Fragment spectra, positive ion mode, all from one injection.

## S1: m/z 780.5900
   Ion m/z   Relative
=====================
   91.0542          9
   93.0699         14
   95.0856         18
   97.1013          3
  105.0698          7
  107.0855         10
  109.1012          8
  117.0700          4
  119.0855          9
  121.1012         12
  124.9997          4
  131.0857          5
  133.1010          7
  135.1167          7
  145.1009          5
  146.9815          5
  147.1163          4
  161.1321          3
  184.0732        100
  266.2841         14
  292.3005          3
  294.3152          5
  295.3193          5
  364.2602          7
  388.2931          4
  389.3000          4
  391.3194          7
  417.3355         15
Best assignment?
Fragments: 417.3355 C27H45O3+, 266.2841 C18H36N+, 184.0732 C5H15NO4P+, 121.1012 C9H13+, 95.0856 C7H11+, 93.0699 C7H9+. Likely formula C45H82NO7P ([M+H]+, ion C45H83NO7P+). Retention 51.3 min.

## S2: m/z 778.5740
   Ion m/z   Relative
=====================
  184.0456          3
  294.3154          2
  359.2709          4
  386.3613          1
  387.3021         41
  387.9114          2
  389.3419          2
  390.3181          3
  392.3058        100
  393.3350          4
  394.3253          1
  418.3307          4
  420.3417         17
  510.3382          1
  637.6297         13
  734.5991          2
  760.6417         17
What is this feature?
The ion is C45H81NO7P+. A better scan would help confirm this. Retention 51.5 min.

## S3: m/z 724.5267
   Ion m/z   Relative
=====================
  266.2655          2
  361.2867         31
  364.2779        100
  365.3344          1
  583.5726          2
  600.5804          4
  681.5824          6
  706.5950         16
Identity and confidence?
Tentative composition C41H75NO7P+. A better scan would help confirm this. Retention 51.5 min.

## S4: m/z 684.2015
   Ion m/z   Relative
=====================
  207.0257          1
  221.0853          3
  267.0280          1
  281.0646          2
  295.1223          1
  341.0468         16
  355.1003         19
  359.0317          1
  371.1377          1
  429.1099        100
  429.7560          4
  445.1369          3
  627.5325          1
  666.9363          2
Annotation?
Likely siloxane background ion. A better scan would help confirm this. Retention 51.5 min.

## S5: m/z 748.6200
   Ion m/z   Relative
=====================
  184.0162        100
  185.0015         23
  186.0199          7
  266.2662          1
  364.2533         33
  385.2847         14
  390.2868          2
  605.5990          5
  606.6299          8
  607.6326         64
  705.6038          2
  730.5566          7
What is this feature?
Tentative composition C42H87NO7P+. A better scan would help confirm this. Retention 51.5 min.

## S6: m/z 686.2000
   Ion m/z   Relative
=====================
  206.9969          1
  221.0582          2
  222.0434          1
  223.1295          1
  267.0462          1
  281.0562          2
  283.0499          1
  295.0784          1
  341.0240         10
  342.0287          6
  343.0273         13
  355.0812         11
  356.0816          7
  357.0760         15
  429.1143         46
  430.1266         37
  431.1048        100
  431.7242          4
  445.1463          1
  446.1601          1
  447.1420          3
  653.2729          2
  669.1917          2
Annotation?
Likely siloxane background ion. A better scan would help confirm this. Retention 51.6 min.

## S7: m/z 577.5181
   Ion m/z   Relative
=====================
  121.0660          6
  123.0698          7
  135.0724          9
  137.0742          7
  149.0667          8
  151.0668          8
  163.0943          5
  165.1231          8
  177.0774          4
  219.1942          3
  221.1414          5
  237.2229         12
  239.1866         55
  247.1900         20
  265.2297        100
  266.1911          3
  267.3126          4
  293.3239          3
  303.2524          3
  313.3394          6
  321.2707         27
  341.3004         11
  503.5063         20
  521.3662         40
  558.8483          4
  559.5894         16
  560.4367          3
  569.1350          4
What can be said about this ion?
The ion is C37H69O4+. A better scan would help confirm this. Much of the strong signal is not assigned to this ion. Retention 51.6 min.

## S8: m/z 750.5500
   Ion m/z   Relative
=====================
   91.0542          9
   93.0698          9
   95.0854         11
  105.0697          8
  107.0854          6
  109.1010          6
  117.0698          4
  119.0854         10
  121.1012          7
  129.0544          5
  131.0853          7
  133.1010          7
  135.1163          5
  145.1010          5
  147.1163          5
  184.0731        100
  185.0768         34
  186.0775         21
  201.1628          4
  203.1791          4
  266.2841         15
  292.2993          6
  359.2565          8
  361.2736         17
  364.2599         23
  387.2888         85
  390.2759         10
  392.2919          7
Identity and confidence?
By mass alone: 119.0854 C9H11+, 95.0854 C7H11+, 91.0542 C7H7+. Retention 51.7 min.

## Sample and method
Species: Homo sapiens
Mass spectrometer: LTQ Orbitrap Velos
Preparation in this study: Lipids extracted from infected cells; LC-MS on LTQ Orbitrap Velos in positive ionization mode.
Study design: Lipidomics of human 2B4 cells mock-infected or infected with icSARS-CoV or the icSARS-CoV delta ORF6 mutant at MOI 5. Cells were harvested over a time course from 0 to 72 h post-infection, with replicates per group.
Run details: treatment: icSARS-CoV infection; material: cells; time: 72 h post-infection; method: lipidomics, positive ionization, LTQ Orbitrap Velos; strain: 2B4; dose: MOI 5
Title: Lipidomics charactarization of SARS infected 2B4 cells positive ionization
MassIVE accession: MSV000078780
